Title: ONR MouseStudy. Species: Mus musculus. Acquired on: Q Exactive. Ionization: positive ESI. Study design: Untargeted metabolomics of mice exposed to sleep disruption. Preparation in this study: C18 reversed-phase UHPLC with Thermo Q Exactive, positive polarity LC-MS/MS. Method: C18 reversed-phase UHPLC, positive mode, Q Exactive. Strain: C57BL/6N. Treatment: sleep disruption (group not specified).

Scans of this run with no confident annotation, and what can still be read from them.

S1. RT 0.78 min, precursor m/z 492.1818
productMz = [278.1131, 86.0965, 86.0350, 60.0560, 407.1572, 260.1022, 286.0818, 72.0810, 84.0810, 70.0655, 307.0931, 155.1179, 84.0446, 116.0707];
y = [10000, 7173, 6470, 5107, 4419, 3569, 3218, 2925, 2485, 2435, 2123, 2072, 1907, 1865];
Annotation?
Low-mass fragments fit 155.1179 C8H15N2O+, 116.0707 C5H10NO2+, 86.0965 C5H12N+, 84.0810 C5H10N+, 84.0446 C4H6NO+, 72.0810 C4H10N+, 70.0655 C4H8N+. Often a marker: 86.0965 (leucine or isoleucine immonium), 84.0810 (lysine or pipecolate immonium), 84.0446 (glutamate or glutamine fragment); isomers are possible.

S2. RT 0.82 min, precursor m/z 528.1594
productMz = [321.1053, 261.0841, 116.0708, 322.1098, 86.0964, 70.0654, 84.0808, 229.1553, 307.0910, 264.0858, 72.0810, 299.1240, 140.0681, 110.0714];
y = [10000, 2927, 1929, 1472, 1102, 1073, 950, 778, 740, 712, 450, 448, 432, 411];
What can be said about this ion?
Low-mass fragments fit 116.0708 C5H10NO2+, 86.0964 C5H12N+, 84.0808 C5H10N+, 70.0654 C4H8N+.

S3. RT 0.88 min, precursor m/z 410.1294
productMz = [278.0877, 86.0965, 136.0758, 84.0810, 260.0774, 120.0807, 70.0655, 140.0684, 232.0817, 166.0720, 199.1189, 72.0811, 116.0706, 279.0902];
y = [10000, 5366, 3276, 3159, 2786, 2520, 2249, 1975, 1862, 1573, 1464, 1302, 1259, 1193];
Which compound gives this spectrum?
Neutral losses: C5H8O4 to 278.0877. Low-mass fragments fit 136.0758 C8H10NO+, 120.0807 C8H10N+, 116.0706 C5H10NO2+, 86.0965 C5H12N+, 84.0810 C5H10N+, 72.0811 C4H10N+, 70.0655 C4H8N+. Often a marker: 136.0758 (tyrosine immonium), 120.0807 (phenylalanine immonium), 86.0965 (leucine or isoleucine immonium); isomers are possible.

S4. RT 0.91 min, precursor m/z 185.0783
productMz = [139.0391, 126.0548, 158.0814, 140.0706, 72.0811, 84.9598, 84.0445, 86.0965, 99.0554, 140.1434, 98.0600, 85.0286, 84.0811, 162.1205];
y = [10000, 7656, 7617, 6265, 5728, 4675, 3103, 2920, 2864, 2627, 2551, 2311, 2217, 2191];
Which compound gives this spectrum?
Low-mass fragments fit 139.0391 C7H7O3+.

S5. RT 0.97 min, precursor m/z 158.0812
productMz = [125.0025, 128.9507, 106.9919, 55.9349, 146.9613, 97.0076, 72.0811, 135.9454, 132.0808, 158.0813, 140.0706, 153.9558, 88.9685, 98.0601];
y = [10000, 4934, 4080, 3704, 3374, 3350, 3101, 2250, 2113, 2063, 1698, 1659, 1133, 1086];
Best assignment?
Best ion formula, uncertain: C7H12NO3+. Much of the strong signal is not assigned to this ion.

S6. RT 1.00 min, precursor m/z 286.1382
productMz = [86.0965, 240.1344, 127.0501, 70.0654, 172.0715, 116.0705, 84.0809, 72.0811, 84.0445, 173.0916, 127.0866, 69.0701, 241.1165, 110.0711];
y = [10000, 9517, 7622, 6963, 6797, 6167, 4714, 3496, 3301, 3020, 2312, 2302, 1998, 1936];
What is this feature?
Best ion formula, uncertain: C12H20N3O5+. This ion alone may not settle the call.
Assigned peaks: m/z 240.1344 C11H18N3O3+ loss of CH2O2; m/z 173.0916 C7H13N2O3+ loss of C5H7NO2; m/z 172.0715 C6H10N3O3+ loss of C6H10O2; m/z 127.0866 C6H11N2O+ loss of C6H9NO4; m/z 127.0501 C5H7N2O2+ loss of C7H13NO3; m/z 116.0705 C5H10NO2+ loss of C7H10N2O3; m/z 110.0711 C5H8N3+ loss of C7H12O5; m/z 86.0965 C5H12N+; m/z 84.0809 C5H10N+; m/z 84.0445 C4H6NO+; m/z 72.0811 C4H10N+; m/z 70.0654 C4H8N+; m/z 69.0701 C5H9+

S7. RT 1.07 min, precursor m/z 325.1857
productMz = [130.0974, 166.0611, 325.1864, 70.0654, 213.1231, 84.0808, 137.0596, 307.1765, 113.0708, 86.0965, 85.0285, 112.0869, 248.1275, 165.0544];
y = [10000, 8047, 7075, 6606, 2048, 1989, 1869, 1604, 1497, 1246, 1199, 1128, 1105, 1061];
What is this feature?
Best ion formula, uncertain: C15H25N4O4+. This scan alone may not settle the call.
Assigned peaks: m/z 325.1864 C15H25N4O4+ (precursor); m/z 307.1765 C15H23N4O3+ loss of H2O; m/z 248.1275 C14H18NO3+ loss of CH7N3O; m/z 213.1231 C10H17N2O3+ loss of C5H8N2O; m/z 166.0611 C7H8N3O2+ loss of C8H17NO2; m/z 165.0544 C9H9O3+ loss of C6H16N4O; m/z 137.0596 C8H9O2+ loss of C7H16N4O2; m/z 130.0974 C5H12N3O+ loss of C10H13NO3; m/z 113.0708 C5H9N2O+; m/z 112.0869 C5H10N3+; m/z 86.0965 C5H12N+; m/z 85.0285 C4H5O2+; m/z 84.0808 C5H10N+; m/z 70.0654 C4H8N+

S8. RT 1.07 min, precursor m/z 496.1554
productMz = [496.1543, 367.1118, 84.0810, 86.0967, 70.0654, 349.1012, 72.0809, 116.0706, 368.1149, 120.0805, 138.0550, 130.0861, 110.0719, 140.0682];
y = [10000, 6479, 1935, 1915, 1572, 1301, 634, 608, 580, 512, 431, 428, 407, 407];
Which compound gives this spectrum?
Best ion formula, uncertain: C20H23N7NaO7+.
Candidates for C20H23N7O7 [M+Na]+, with the chance of each: Folinic acid, Nc1nc(=O)c2c([nH]1)NCC(CNc1ccc(C(=O)NC(CCC(=O)O)C(=O)O)cc1)N2C=O: 30%; 10-Formyltetrahydrofolate, Nc1nc2c(c(=O)[nH]1)NC(CN(C=O)c1ccc(C(=O)NC(CCC(=O)O)C(=O)O)cc1)CN2: 5%; something else: 65%
Assigned peaks: m/z 496.1543 C20H23N7NaO7+ (precursor); m/z 367.1118 C15H16N6NaO4+ loss of C5H7NO3; m/z 138.0550 C7H8NO2+; m/z 130.0861 C6H12NO2+; m/z 120.0805 C8H10N+; m/z 116.0706 C5H10NO2+; m/z 110.0719 C5H8N3+; m/z 86.0967 C5H12N+; m/z 84.0810 C5H10N+; m/z 72.0809 C4H10N+; m/z 70.0654 C4H8N+

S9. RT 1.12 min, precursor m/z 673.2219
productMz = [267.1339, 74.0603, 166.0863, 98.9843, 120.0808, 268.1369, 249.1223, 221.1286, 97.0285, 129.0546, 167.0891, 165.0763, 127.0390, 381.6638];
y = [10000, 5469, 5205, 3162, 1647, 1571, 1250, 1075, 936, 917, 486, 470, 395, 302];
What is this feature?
Low-mass fragments fit 120.0808 C8H10N+, 97.0285 C5H5O2+, 74.0603 C3H8NO+. Often a marker: 120.0808 (phenylalanine immonium); isomers are possible.

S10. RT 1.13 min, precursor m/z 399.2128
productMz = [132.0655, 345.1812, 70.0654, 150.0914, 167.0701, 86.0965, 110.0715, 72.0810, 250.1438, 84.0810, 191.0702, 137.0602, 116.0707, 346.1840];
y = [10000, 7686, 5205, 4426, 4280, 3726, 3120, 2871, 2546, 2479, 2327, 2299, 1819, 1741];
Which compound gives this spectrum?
Candidate ion formulas, none certain: C19H31N2O7+, score 0.21. Neutral losses: 3 H2O to 345.1812. Low-mass fragments fit 150.0914 C9H12NO+, 137.0602 C8H9O2+, 132.0655 C5H10NO3+, 116.0707 C5H10NO2+, 86.0965 C5H12N+, 84.0810 C5H10N+, 72.0810 C4H10N+, 70.0654 C4H8N+. Often a marker: 86.0965 (leucine or isoleucine immonium), 84.0810 (lysine or pipecolate immonium), 70.0654 (proline immonium); isomers are possible.

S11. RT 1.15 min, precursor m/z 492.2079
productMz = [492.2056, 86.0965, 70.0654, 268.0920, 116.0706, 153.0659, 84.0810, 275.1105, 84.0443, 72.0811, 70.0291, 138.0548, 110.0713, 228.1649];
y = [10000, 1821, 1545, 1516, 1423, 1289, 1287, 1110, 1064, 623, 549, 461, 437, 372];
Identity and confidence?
Low-mass fragments fit 153.0659 C7H9N2O2+, 116.0706 C5H10NO2+, 86.0965 C5H12N+, 84.0810 C5H10N+, 84.0443 C4H6NO+, 72.0811 C4H10N+, 70.0654 C4H8N+, 70.0291 C3H4NO+. Often a marker: 86.0965 (leucine or isoleucine immonium), 84.0810 (lysine or pipecolate immonium), 84.0443 (glutamate or glutamine fragment); isomers are possible.

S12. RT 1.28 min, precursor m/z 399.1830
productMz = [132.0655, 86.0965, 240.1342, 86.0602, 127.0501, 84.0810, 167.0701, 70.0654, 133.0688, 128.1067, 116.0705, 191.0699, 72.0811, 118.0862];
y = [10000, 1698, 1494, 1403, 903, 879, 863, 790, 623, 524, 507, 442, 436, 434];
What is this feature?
Low-mass fragments fit 132.0655 C5H10NO3+, 127.0501 C5H7N2O2+, 116.0705 C5H10NO2+, 86.0965 C5H12N+, 86.0602 C4H8NO+, 84.0810 C5H10N+, 70.0654 C4H8N+. Often a marker: 86.0965 (leucine or isoleucine immonium); isomers are possible.

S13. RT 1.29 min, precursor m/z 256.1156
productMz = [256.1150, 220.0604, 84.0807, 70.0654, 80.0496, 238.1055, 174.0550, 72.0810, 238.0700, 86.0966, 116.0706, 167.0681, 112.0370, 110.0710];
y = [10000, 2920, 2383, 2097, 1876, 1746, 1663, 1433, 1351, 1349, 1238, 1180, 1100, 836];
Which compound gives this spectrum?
Ion C10H19NNaO5+, likely [M+Na]+ of C10H19NO5; structure open. This ion alone may not settle the call.
Assigned peaks: m/z 256.1150 C10H19NNaO5+ (precursor); m/z 238.1055 C10H17NNaO4+ loss of H2O; m/z 167.0681 C7H12NaO3+ loss of C3H7NO2; m/z 116.0706 C5H10NO2+ loss of C5H9NaO3; m/z 112.0370 C3H7NNaO2+ loss of C7H12O3; m/z 86.0966 C5H12N+ loss of C5H7NaO5; m/z 84.0807 C5H10N+ loss of C5H9NaO5; m/z 80.0496 C5H6N+ loss of C5H13NaO5; m/z 72.0810 C4H10N+ loss of C6H9NaO5; m/z 70.0654 C4H8N+ loss of C6H11NaO5

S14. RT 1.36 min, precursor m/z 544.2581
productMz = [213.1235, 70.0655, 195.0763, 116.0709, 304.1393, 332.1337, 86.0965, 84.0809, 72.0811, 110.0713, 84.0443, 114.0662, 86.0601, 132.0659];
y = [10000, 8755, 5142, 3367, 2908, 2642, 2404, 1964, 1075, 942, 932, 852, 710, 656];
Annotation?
Ion C23H38N5O10+, likely [M+H]+ of C23H37N5O10; structure open. This scan alone may not settle the call.
Assigned peaks: m/z 332.1337 C14H22NO8+; m/z 213.1235 C10H17N2O3+; m/z 195.0763 C9H11N2O3+; m/z 132.0659 C5H10NO3+; m/z 116.0709 C5H10NO2+; m/z 114.0662 C4H8N3O+; m/z 110.0713 C5H8N3+; m/z 86.0965 C5H12N+; m/z 86.0601 C4H8NO+; m/z 84.0809 C5H10N+; m/z 84.0443 C4H6NO+; m/z 72.0811 C4H10N+; m/z 70.0655 C4H8N+

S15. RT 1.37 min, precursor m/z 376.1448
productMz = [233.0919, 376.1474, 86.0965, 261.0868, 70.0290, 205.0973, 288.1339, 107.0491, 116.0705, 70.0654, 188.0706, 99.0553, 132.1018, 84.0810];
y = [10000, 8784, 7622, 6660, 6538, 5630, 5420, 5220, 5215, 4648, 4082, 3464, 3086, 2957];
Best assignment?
Low-mass fragments fit 116.0705 C5H10NO2+, 107.0491 C7H7O+, 99.0553 C4H7N2O+, 86.0965 C5H12N+, 84.0810 C5H10N+, 70.0654 C4H8N+, 70.0290 C3H4NO+. Often a marker: 86.0965 (leucine or isoleucine immonium), 84.0810 (lysine or pipecolate immonium), 70.0654 (proline immonium); isomers are possible.

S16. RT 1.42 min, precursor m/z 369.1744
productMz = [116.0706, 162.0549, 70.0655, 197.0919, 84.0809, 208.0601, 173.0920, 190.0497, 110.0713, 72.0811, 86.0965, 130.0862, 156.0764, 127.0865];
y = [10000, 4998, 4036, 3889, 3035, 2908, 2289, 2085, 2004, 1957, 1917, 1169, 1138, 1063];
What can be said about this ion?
Ion C16H25N4O6+, likely [M+H]+ of C16H24N4O6; structure open.
Assigned peaks: m/z 208.0601 C10H10NO4+ loss of C6H15N3O2; m/z 197.0919 C9H13N2O3+ loss of C7H12N2O3; m/z 190.0497 C10H8NO3+ loss of C6H17N3O3; m/z 173.0920 C7H13N2O3+ loss of C9H12N2O3; m/z 162.0549 C9H8NO2+; m/z 156.0764 C6H10N3O2+; m/z 130.0862 C6H12NO2+; m/z 127.0865 C6H11N2O+; m/z 116.0706 C5H10NO2+; m/z 110.0713 C5H8N3+; m/z 86.0965 C5H12N+; m/z 84.0809 C5H10N+; m/z 72.0811 C4H10N+; m/z 70.0655 C4H8N+

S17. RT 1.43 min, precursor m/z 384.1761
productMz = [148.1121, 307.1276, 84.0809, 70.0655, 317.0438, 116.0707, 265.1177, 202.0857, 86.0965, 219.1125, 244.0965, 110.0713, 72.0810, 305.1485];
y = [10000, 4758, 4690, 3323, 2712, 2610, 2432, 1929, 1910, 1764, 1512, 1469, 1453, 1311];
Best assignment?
Candidate ion formulas, none certain: C17H26N3O7+, score 0.70. The first would be C17H25N3O7 as [M+H]+. Under C17H26N3O7+: assigned ions: 307.1276 C15H19N2O5+, 305.1485 C16H21N2O4+, 265.1177 C13H17N2O4+, 244.0965 C14H14NO3+, 219.1125 C12H15N2O2+, 202.0857 C12H12NO2+, 148.1121 C10H14N+, 116.0707 C5H10NO2+, 110.0713 C5H8N3+, 86.0965 C5H12N+, 84.0809 C5H10N+, 72.0810 C4H10N+, 70.0655 C4H8N+.

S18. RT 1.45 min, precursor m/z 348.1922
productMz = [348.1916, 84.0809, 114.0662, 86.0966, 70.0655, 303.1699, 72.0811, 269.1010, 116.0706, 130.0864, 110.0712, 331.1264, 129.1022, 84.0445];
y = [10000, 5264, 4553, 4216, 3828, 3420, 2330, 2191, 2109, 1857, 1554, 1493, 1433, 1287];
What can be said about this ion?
Best ion formula, uncertain: C18H26N3O4+. This ion alone may not settle the call.
Assigned peaks: m/z 348.1916 C18H26N3O4+ (precursor); m/z 303.1699 C17H23N2O3+ loss of CH3NO; m/z 130.0864 C6H12NO2+; m/z 129.1022 C6H13N2O+; m/z 116.0706 C5H10NO2+; m/z 114.0662 C4H8N3O+; m/z 110.0712 C5H8N3+; m/z 86.0966 C5H12N+; m/z 84.0809 C5H10N+; m/z 84.0445 C4H6NO+; m/z 72.0811 C4H10N+; m/z 70.0655 C4H8N+

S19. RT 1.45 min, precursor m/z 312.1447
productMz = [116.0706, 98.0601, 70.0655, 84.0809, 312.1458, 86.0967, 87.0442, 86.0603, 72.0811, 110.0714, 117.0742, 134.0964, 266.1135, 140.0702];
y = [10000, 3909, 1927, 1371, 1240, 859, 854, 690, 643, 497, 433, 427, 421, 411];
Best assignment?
Best ion formula, uncertain: C15H22NO6+. This scan alone may not settle the call.
Assigned peaks: m/z 312.1458 C15H22NO6+ (precursor); m/z 140.0702 C7H10NO2+ loss of C8H12O4; m/z 134.0964 C9H12N+ loss of C6H10O6; m/z 116.0706 C5H10NO2+ loss of C10H12O4; m/z 98.0601 C5H8NO+; m/z 87.0442 C4H7O2+; m/z 86.0967 C5H12N+; m/z 86.0603 C4H8NO+; m/z 84.0809 C5H10N+; m/z 72.0811 C4H10N+; m/z 70.0655 C4H8N+

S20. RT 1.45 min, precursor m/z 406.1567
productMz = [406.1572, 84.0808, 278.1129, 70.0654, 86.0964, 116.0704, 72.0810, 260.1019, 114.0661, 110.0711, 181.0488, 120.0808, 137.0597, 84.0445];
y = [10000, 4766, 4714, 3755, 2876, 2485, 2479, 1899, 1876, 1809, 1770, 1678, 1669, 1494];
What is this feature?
Candidate ion formulas, none certain: C20H22F2N3O4+, score 0.60; C14H24N5O9+, score 0.36. The first would be C20H21F2N3O4 as [M+H]+. Under C20H22F2N3O4+: fragments: 278.1129 C13H16N3O4+, 260.1019 C13H14N3O3+, 181.0488 C9H9O4+, 137.0597 C8H9O2+, 120.0808 C8H10N+, 116.0704 C5H10NO2+, 114.0661 C4H8N3O+, 110.0711 C5H8N3+, 86.0964 C5H12N+, 84.0808 C5H10N+, 84.0445 C4H6NO+, 72.0810 C4H10N+, 70.0654 C4H8N+.

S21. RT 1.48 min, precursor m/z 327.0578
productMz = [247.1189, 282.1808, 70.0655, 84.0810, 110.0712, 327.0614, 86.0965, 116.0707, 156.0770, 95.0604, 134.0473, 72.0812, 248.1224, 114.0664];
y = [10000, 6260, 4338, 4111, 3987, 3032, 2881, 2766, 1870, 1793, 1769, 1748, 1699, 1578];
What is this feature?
Best ion formula, uncertain: C14H12N2NaO6+. This ion alone may not settle the call.

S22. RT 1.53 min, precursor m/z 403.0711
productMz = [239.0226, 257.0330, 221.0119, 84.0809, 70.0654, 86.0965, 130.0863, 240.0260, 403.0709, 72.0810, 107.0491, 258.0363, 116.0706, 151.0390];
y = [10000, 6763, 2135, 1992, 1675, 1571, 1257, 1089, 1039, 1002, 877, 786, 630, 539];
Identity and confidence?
Candidate ion formulas, none certain: C17H15N4O6S+, score 0.08. Low-mass fragments fit 130.0863 C6H12NO2+, 116.0706 C5H10NO2+, 86.0965 C5H12N+, 84.0809 C5H10N+, 72.0810 C4H10N+, 70.0654 C4H8N+. Often a marker: 86.0965 (leucine or isoleucine immonium), 84.0809 (lysine or pipecolate immonium), 70.0654 (proline immonium); isomers are possible.

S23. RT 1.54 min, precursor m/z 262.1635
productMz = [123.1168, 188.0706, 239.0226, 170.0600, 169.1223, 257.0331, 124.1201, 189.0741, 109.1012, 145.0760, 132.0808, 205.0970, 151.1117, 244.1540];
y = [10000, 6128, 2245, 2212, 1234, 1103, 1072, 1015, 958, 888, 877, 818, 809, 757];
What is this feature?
Best ion formula, uncertain: C12H24NO5+. Much of the strong signal is not assigned to this ion.

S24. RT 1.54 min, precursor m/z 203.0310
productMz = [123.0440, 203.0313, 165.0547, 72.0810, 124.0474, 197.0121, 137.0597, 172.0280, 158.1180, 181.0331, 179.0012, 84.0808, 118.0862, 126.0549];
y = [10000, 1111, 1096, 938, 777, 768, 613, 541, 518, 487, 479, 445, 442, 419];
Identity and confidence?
Best ion formula, uncertain: C9H8NaO4+. This ion alone may not settle the call.
Assigned peaks: m/z 203.0313 C9H8NaO4+ (precursor); m/z 123.0440 C7H7O2+ loss of C2HNaO2

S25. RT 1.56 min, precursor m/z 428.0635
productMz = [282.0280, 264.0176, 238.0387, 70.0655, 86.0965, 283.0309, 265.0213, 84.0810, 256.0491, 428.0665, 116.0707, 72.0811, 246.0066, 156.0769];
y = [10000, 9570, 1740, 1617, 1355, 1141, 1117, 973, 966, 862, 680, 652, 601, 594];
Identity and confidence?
Low-mass fragments fit 116.0707 C5H10NO2+, 86.0965 C5H12N+, 84.0810 C5H10N+, 72.0811 C4H10N+, 70.0655 C4H8N+. Often a marker: 70.0655 (proline immonium); isomers are possible.

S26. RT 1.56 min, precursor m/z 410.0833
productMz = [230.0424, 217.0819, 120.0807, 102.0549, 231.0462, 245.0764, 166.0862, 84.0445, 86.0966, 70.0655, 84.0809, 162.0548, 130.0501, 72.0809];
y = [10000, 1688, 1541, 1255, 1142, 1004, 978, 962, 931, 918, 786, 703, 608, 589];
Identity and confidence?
Candidate ion formulas, none certain: C17H20N3O5S2+, score 0.56; C16H16N3O10+, score 0.38. The first would be C17H19N3O5S2 as [M+H]+. Under C17H20N3O5S2+: peaks explained: 230.0424 C8H12N3OS2+, 166.0862 C9H12NO2+, 162.0548 C9H8NO2+, 130.0501 C5H8NO3+, 120.0807 C8H10N+, 102.0549 C4H8NO2+, 86.0966 C5H12N+, 84.0809 C5H10N+, 84.0445 C4H6NO+, 72.0809 C4H10N+, 70.0655 C4H8N+.

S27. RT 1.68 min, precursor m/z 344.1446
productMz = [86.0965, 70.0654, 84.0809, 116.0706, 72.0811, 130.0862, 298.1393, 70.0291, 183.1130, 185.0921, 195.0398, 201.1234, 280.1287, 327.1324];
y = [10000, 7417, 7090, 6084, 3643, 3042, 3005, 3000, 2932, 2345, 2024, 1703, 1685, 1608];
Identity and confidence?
Candidate ion formulas, none certain: C14H22N3O7+, score 0.87. The first would be C14H21N3O7 as [M+H]+. Under C14H22N3O7+: main product ions: 298.1393 C13H20N3O5+, 280.1287 C13H18N3O4+, 201.1234 C9H17N2O3+, 195.0398 C8H7N2O4+, 185.0921 C8H13N2O3+, 183.1130 C9H15N2O2+, 130.0862 C6H12NO2+, 116.0706 C5H10NO2+, 86.0965 C5H12N+, 84.0809 C5H10N+, 72.0811 C4H10N+, 70.0654 C4H8N+, 70.0291 C3H4NO+. Neutral losses: CH2O2 to 298.1393, CH2O2 + H2O to 280.1287.

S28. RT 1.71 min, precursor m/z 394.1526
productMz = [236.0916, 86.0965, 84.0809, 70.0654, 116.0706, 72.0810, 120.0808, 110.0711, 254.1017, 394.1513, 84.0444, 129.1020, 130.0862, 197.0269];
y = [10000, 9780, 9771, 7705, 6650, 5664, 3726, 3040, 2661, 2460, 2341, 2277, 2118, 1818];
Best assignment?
Candidate ion formulas, none certain: C19H25ClN3O4+, score 0.29. Low-mass fragments fit 120.0808 C8H10N+, 116.0706 C5H10NO2+, 110.0711 C5H8N3+, 86.0965 C5H12N+, 84.0809 C5H10N+, 84.0444 C4H6NO+, 72.0810 C4H10N+, 70.0654 C4H8N+. Often a marker: 120.0808 (phenylalanine immonium), 110.0711 (histidine immonium), 86.0965 (leucine or isoleucine immonium); isomers are possible.

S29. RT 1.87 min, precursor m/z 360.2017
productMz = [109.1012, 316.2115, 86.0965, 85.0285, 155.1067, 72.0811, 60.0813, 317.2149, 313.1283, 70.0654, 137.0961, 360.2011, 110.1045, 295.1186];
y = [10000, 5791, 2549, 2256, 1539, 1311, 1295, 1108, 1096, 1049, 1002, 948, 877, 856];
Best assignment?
Candidate ion formulas, none certain: C17H30NO7+, score 0.59. Under C17H30NO7+: peaks explained: 316.2115 C16H30NO5+, 155.1067 C9H15O2+, 137.0961 C9H13O+, 109.1012 C8H13+, 85.0285 C4H5O2+. Neutral losses: CO2 to 316.2115.
